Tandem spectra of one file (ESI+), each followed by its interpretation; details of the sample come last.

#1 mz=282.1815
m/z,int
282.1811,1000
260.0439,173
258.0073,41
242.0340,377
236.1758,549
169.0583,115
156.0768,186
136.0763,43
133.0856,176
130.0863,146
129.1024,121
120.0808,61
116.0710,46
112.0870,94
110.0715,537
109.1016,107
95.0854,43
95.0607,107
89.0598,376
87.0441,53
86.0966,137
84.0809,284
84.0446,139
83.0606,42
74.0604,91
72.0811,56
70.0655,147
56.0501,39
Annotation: Tentatively 3-(1H-imidazol-5-yl)-2-(octanoylamino)propanoic acid, CCCCCCCC(=O)NC(Cc1cnc[nH]1)C(=O)O or a related isomer (C14H23N3O3, [M+H]+). Likely class: Carboxylic acids and derivatives. Retention time: 0.9 min.
Annotated peaks: 56.0501 C3H6N+ | 70.0655 C4H8N+ | 72.0811 C4H10N+ | 74.0604 C3H8NO+ | 83.0606 C4H7N2+ (loss of C10H17NO3) | 84.0446 C4H6NO+ (loss of C10H18N2O2) | 84.0809 C5H10N+ (loss of C9H14N2O3) | 86.0966 C5H12N+ (loss of C9H12N2O3) | 87.0441 C4H7O2+ (loss of C10H17N3O) | 95.0607 C5H7N2+ (loss of C9H17NO3) | 95.0854 C7H11+ (loss of C7H13N3O3) | 109.1016 C8H13+ (loss of C6H11N3O3) | 110.0715 C5H8N3+ (loss of C9H16O3) | 112.0870 C5H10N3+ (loss of C9H14O3) | 116.0710 C5H10NO2+ (loss of C9H14N2O) | 120.0808 C8H10N+ (loss of C6H14N2O3) | 129.1024 C6H13N2O+ (loss of C8H11NO2) | 130.0863 C6H12NO2+ (loss of C8H12N2O) | 136.0763 C8H10NO+ (loss of C6H14N2O2) | 156.0768 C6H10N3O2+ (loss of C8H14O) | 236.1758 C13H22N3O+ (loss of CH2O2) | 282.1811 C14H24N3O3+ precursor

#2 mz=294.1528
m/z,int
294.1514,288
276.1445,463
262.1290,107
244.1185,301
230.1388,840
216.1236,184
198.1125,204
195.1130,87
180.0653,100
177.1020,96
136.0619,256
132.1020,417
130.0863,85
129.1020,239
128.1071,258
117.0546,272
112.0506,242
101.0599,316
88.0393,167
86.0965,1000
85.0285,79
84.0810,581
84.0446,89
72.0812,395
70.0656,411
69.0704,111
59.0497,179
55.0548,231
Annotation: Fragments with one fitting formula: 132.1020 C6H14NO2+, 128.1071 C7H14NO+, 117.0546 C5H9O3+, 112.0506 C4H6N3O+, 101.0599 C5H9O2+, 88.0393 C3H6NO2+, 86.0965 C5H12N+, 85.0285 C4H5O2+, 84.0810 C5H10N+, 84.0446 C4H6NO+, 72.0812 C4H10N+, 70.0656 C4H8N+, 69.0704 C5H9+, 59.0497 C3H7O+, 55.0548 C4H7+. Retention time: 0.9 min.

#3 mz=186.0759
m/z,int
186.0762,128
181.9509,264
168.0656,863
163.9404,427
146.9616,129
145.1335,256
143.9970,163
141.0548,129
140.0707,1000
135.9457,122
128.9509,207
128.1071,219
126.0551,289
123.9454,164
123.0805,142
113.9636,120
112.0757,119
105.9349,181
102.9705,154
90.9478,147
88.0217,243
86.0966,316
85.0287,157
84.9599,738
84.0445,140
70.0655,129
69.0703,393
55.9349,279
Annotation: Likely formula C8H11NO4 ([M+H]+, ion C8H12NO4+). Retention time: 0.9 min.

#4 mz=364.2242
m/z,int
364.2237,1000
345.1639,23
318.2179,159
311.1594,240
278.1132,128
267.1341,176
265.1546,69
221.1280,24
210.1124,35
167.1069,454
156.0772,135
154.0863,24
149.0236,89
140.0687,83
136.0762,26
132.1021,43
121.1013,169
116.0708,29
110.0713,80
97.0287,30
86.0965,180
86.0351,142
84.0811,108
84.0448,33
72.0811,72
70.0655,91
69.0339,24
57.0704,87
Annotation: Precursor loses CH2O2 to 318.2179. Fragments with one fitting formula: 154.0863 C8H12NO2+, 136.0762 C8H10NO+, 132.1021 C6H14NO2+, 116.0708 C5H10NO2+, 110.0713 C5H8N3+, 97.0287 C5H5O2+, 86.0965 C5H12N+, 84.0811 C5H10N+, 84.0448 C4H6NO+, 72.0811 C4H10N+, 70.0655 C4H8N+, 69.0339 C4H5O+, 57.0704 C4H9+. Retention time: 0.9 min.

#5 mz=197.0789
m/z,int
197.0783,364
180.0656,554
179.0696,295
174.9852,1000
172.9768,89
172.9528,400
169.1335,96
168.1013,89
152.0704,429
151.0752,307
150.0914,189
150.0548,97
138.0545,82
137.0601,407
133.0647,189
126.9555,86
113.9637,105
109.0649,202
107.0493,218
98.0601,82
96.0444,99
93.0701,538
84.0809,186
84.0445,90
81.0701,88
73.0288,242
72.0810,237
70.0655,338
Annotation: Precursor loses H2O to 179.0696. Fragments with one fitting formula: 81.0701 C6H9+, 73.0288 C3H5O2+. Retention time: 0.9 min.

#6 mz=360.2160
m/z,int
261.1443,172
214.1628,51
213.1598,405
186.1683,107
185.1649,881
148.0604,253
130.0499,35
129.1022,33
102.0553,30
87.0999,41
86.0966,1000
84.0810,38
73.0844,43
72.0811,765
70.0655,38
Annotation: Fragments with one fitting formula: 86.0966 C5H12N+, 72.0811 C4H10N+. Retention time: 0.9 min.

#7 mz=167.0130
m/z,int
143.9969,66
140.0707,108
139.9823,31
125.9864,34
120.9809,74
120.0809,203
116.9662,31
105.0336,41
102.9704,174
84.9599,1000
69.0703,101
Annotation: Probably not a sample metabolite as such: calcium adduct ion, CaC5H7N2O2+. Retention time: 0.9 min.

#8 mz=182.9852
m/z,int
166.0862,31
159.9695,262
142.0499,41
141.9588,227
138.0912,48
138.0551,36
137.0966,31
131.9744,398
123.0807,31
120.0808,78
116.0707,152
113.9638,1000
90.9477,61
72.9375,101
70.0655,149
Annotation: Reads as inorganic or metal-containing ion. Retention time: 0.9 min.

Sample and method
Sample origin: Mus musculus
Mass spectrometer: Q Exactive
Strain: C57BL/6N
Method: C18 UHPLC, Q Exactive, positive mode
Material: feces
Study: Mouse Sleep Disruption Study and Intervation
